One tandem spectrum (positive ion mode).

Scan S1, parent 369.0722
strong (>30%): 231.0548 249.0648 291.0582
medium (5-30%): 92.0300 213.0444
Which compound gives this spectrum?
Tentative formulas, best first: C19H17N2O2S2+ (score 0.27, explains 88%).
